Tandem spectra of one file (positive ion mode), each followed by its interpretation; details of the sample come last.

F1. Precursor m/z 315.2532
69.0706 ... 323 C5H9+
81.0704 ... 411 C6H9+
95.0861 ... 513 C7H11+
107.0859 ... 321 C8H11+
109.1018 ... 386 C8H13+
121.1016 ... 317 C9H13+
133.1014 ... 378 C10H13+
147.1170 ... 323 C11H15+
283.2049 ... 403
303.3330 ... 1000
What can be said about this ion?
Ion formula probably C18H35O4+. A better scan would help confirm this. Estimated probability 0.79. Elutes at 13.7 min.

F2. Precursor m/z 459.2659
57.0707 ... 47 C4H9+
95.0860 ... 35
291.0780 ... 440 C15H16O4P+
291.1146 ... 33
303.3432 ... 46
309.2984 ... 24
347.1408 ... 492 C19H24O4P+
347.1776 ... 45 C20H28O3P+
403.2033 ... 1000 C23H32O4P+ (loss of C4H8)
459.2661 ... 145 C27H40O4P+ (precursor)
Which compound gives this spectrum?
Ion formula probably C27H40O4P+. Estimated probability 0.54. Elutes at 13.8 min.

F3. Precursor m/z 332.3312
58.0659 ... 59 C3H8N+
90.9019 ... 7
91.0548 ... 185 C7H7+
105.8505 ... 8
240.2685 ... 218 C16H34N+ (loss of C7H8)
246.8116 ... 7
303.3292 ... 38
303.3511 ... 17
314.2846 ... 7
332.3311 ... 1000 C23H42N+ (precursor)
What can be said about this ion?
Tentatively Benzyl-dimethyl-tetradecylammonium, CCCCCCCCCCCCCC[N+](C)(C)Cc1ccccc1 or a related isomer (C23H42N, [M]+). Likely class: Benzene and substituted derivatives. A better scan would help confirm this. Estimated probability 0.62. Elutes at 14.7 min.
Ranked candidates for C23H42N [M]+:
  Benzyl-dimethyl-tetradecylammonium, CCCCCCCCCCCCCC[N+](C)(C)Cc1ccccc1 (44%)
  none of these (56%)

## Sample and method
Listed for the study as a whole: Synechococcus, environmental samples
MS platform: Orbitrap QExactive HF
Study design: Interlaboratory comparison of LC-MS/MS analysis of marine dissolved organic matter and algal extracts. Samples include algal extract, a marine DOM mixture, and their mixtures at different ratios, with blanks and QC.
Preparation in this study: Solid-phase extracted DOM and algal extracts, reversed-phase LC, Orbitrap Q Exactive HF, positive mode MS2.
Material: mixture of algal extract and marine DOM
Data set: DOM Interlab-LCMS 2021 - lab15
